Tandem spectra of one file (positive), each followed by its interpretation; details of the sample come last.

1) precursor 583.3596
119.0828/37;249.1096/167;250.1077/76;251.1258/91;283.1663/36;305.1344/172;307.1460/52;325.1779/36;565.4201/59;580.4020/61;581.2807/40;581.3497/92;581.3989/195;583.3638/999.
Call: Best ion formula, uncertain: C33H52NaO7+. This scan alone may not settle the call. tR 10.0 min.

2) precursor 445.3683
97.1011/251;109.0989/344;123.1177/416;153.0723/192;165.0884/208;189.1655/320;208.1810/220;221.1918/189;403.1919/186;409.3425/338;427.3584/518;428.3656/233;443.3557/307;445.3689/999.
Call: Ion formula C29H49O3+; adduct and structure open. tR 10.4 min.

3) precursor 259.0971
189.0543/47 <C11H9O3+>;201.0545/37 <C12H9O3+>;205.0484/81;213.0543/39 <C13H9O3+>;216.0406/21;217.0531/56;218.0542/23;227.0697/85 <C14H11O3+>;229.0495/198 <C13H9O4+>;230.0535/37;231.0972/22;243.0663/27;244.0735/47 <C14H12O4+•>;259.0971/999 <precursor>.
Call: Likely formula C15H14O4 ([M+H]+, ion C15H15O4+). (p = 0.88). tR 10.0 min.
Ranked candidates for C15H14O4 [M+H]+: Xanthoxyletin, COc1c2c(cc3oc(=O)ccc13)OC(C)(C)C=C2: 0.24; 5-Methoxyseselin, COc1cc2c(c3oc(=O)ccc13)C=CC(C)(C)O2: 0.07; not listed: 0.69

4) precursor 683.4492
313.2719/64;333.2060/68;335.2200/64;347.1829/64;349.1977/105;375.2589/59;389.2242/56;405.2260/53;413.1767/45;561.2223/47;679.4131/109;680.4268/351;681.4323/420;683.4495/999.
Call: Not annotated. tR 10.0 min.

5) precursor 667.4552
119.0861/11 <C9H11+>;193.1634/8;253.0965/9;299.1961/23;317.2104/102 <C20H29O3+>;318.2145/34;333.2441/19;363.1806/10 <C20H27O6+>;373.2375/107 <C23H33O4+>;374.2395/27;375.2374/8 <C19H35O7+>;488.2976/8;597.3761/17 <C34H54NaO7+>;667.4559/999 <precursor>.
Call: Best ion formula, uncertain: C39H64NaO7+. This scan alone may not settle the call. (p = 0.82). tR 10.1 min.

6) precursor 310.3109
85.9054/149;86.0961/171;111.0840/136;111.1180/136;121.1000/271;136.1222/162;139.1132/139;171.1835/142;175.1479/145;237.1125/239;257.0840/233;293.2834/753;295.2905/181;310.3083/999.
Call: Losses from the precursor: NH3 to 293.2834. By mass alone: 86.0961 C5H12N+. Possible markers: 86.0961 (leucine or isoleucine immonium). tR 10.4 min.

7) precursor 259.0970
161.0596/15 <C10H9O2+>;177.0551/17 <C10H9O3+>;189.0544/41 <C11H9O3+>;201.0555/38 <C12H9O3+>;203.0734/15;205.0492/61 <C11H9O4+>;217.0504/49 <C12H9O4+>;217.0886/26;227.0707/57 <C14H11O3+>;229.0504/139 <C13H9O4+>;230.0524/23;243.0634/25;244.0751/25;259.0972/999 <precursor>.
Call: Likely formula C15H14O4 ([M+H]+, ion C15H15O4+). Class: Coumarins and derivatives. (p = 0.89). tR 10.5 min.
Ranked candidates for C15H14O4 [M+H]+: Xanthoxyletin, COc1c2c(cc3oc(=O)ccc13)OC(C)(C)C=C2: 0.24; 5-Methoxyseselin, COc1cc2c(c3oc(=O)ccc13)C=CC(C)(C)O2: 0.07; not listed: 0.69

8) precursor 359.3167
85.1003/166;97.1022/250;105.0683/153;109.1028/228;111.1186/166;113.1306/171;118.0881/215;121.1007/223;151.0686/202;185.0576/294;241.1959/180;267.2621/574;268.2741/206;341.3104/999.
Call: Best ion formula, uncertain: C21H43O4+. Much of the strong signal is not assigned to this ion. tR 10.3 min.

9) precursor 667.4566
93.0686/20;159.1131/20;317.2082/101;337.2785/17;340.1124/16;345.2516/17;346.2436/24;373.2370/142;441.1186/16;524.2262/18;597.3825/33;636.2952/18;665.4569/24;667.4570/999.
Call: Ion formula C39H64NaO7+; adduct and structure open. This scan alone may not settle the call. tR 10.0 min.

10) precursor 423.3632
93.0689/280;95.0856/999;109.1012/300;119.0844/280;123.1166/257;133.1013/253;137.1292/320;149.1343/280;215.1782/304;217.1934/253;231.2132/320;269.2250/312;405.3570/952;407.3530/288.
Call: Best ion formula, uncertain: C30H47O+. This scan alone may not settle the call. tR 10.5 min.

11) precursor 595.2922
405.2091/36 <C29H27NO+•>;407.2231/41;435.2168/34;465.2271/38 <C29H29N4O2+>;466.2345/27 <C26H32N3O5+>;523.3075/46 <C33H39N4O2+>;549.2866/64 <C34H37N4O3+>;551.3014/54 <C34H39N4O3+>;567.2897/28;577.2811/125 <C35H37N4O4+>;578.2850/49;592.2662/129;593.2736/114;595.2930/999 <precursor>.
Call: Likely formula C35H38N4O5 ([M+H]+, ion C35H39N4O5+). Class: Tetrapyrroles and derivatives. (p = 0.89). tR 10.5 min.

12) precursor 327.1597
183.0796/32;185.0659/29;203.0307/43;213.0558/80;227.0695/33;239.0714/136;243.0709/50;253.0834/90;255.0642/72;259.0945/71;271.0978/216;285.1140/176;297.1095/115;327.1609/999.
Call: Ion formula C20H23O4+; adduct and structure open. This scan alone may not settle the call. tR 10.2 min.

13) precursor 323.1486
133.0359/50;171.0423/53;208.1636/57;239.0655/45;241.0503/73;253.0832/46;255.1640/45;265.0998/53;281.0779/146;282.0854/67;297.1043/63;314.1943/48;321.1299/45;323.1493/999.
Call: Unassigned. tR 10.2 min.

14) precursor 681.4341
95.0872/11;119.0847/11 <C9H11+>;199.1325/14 <C11H19O3+>;317.2032/21;331.1906/124 <C20H27O4+>;332.1885/29;372.2195/12;373.2348/51 <C21H34NaO4+>;387.2140/74 <C21H32NaO5+>;388.2192/15;389.2086/21 <C24H30NaO3+>;391.2339/11 <C19H35O8+>;679.4201/13;681.4366/999 <precursor>.
Call: Best ion formula, uncertain: C39H62NaO8+. (p = 0.70). tR 9.8 min.

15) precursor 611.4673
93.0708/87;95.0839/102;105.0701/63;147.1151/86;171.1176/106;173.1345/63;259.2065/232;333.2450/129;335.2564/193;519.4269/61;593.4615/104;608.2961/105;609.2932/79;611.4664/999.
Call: Ion formula C39H63O5+; adduct and structure open. This scan alone may not settle the call. tR 10.4 min.

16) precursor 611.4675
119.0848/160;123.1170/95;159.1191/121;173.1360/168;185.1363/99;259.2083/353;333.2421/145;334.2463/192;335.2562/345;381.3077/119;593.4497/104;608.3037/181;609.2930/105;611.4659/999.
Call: Ion formula C39H63O5+; adduct and structure open. tR 10.3 min.

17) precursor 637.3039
313.1992/80 <C15H27N3O4+•>;331.2127/97;337.0202/214;393.0868/171 <C24H13N2O4+>;525.1740/158;526.1826/85 <C29H26N4O6+•>;574.2561/82 <C35H34N4O4+•>;581.2418/450 <C33H33N4O6+>;582.2407/154;634.1460/320;634.2676/154;635.1476/140;635.2817/106;637.3035/999 <precursor>.
Call: Best ion formula, uncertain: C37H41N4O6+. This scan alone may not settle the call. (p = 0.69). tR 9.9 min.

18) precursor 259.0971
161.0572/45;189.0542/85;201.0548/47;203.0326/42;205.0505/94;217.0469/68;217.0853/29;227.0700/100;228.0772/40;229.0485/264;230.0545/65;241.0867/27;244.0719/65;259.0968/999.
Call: Likely formula C15H14O4 ([M+H]+, ion C15H15O4+). tR 10.0 min.

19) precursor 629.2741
119.0823/68;253.1323/35;267.0943/40 <C10H16N2NaO5+>;268.9461/38;275.2028/72;510.2051/142;539.2452/999 <C35H31N4O2+>;540.2468/359;541.2493/59;612.4670/51;626.4074/47;627.3032/39;627.4653/42;629.2763/222 <precursor>.
Call: Best ion formula, uncertain: C36H38N4NaO5+. This scan alone may not settle the call. (p = 0.75). tR 10.2 min.

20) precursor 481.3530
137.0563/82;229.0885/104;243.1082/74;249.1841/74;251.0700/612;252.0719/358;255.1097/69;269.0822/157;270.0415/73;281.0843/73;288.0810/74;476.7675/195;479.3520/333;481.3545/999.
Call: No annotation. tR 10.2 min.

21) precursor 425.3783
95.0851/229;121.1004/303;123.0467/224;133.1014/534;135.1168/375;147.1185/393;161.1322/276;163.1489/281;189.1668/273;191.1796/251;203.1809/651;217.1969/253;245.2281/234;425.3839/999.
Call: By mass alone: 161.1322 C12H17+, 135.1168 C10H15+, 133.1014 C10H13+, 95.0851 C7H11+. tR 10.0 min.

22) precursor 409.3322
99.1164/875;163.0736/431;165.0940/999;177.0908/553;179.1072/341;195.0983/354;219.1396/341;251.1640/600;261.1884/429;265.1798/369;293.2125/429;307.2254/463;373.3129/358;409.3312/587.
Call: Best ion formula, uncertain: C25H45O4+. This scan alone may not settle the call. tR 10.4 min.

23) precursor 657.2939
423.2199/405 <C29H29NO2+•>;436.2281/195 <C30H30NO2+>;479.2470/209 <C35H31N2+>;481.2270/362 <C34H29N2O+>;496.2453/225 <C27H34N3O6+>;523.2359/426;524.2400/198;541.2495/197;584.2655/228 <C35H38NO7+>;611.2513/999 <C34H35N4O7+>;612.2543/476;613.3060/567;614.3085/349;657.2950/762 <precursor>.
Call: Best ion formula, uncertain: C36H41N4O8+. (p = 0.51). tR 9.9 min.

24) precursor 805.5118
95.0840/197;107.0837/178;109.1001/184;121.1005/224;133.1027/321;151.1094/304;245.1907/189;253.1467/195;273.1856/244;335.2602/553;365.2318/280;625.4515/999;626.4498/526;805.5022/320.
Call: By mass alone: 121.1005 C9H13+. tR 10.2 min.

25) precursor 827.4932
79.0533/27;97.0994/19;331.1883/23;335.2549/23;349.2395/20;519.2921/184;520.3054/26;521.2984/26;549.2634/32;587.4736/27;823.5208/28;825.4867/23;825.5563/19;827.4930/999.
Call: Unknown. tR 9.9 min.

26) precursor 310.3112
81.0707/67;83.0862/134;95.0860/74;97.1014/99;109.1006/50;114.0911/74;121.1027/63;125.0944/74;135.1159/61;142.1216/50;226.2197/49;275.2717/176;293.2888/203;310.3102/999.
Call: Ion formula C20H40NO+; adduct and structure open. tR 10.3 min.

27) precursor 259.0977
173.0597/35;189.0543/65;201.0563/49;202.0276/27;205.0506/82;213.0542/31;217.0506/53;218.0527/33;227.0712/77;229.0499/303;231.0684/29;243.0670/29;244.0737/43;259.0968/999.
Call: Losses from the precursor: CH4O to 227.0712, C3H6 to 217.0506. tR 10.0 min.

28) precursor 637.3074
147.1164/190 <C11H15+>;161.1311/53;239.0502/55;337.0247/466;338.0228/66;393.0858/307 <C15H23O8P2+>;394.0908/59;469.1184/77 <C21H27O8P2+>;525.1794/295 <C25H35O8P2+>;526.1870/88 <C25H36O8P2+•>;581.2432/636 <C29H43O8P2+>;582.2443/225;635.2832/55;637.3085/999 <precursor>.
Call: Best ion formula, uncertain: C33H51O8P2+. (p = 0.58). tR 9.9 min.
Ranked candidates for C33H50O8P2 [M+H]+: CC(C)(C)c1ccc(OP2(=O)OCC3(CO2)COP(=O)(Oc2ccc(C(C)(C)C)cc2C(C)(C)C)OC3)c(C(C)(C)C)c1: 0.47; not listed: 0.53

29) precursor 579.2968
349.1371/36;421.2371/36;435.2130/53;446.2084/36 <C26H28N3O4+>;447.2173/101 <C29H27N4O+>;449.2352/127;450.2354/54;460.2292/42;461.2313/92 <C27H31N3O4+•>;462.2339/40;522.2621/50;533.2551/215 <C33H33N4O3+>;534.2639/72;579.2950/999 <precursor>.
Call: Best ion formula, uncertain: C35H39N4O4+. Class: Tetrapyrroles and derivatives. (p = 0.59). tR 10.4 min.
Ranked candidates for C35H38N4O4 [M+H]+: C=C1C(=O)c2c(C)c3cc4nc(cc5nc(cc6[nH]c(c1c2[nH]3)C(CCC(=O)OC)C6C)C(C)=C5C(C)O)C(C)=C4CC: 0.14; C=C1C(=O)c2c(C)c3cc4nc(cc5nc(cc6[nH]c(c1c2[nH]3)C(CCC(=O)OC)C6C)C(C)=C5COC)C(C)=C4CC: 0.08; not listed: 0.78

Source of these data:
Organism: Citrus sinensis
Acquired on: maXis 4G
Preparation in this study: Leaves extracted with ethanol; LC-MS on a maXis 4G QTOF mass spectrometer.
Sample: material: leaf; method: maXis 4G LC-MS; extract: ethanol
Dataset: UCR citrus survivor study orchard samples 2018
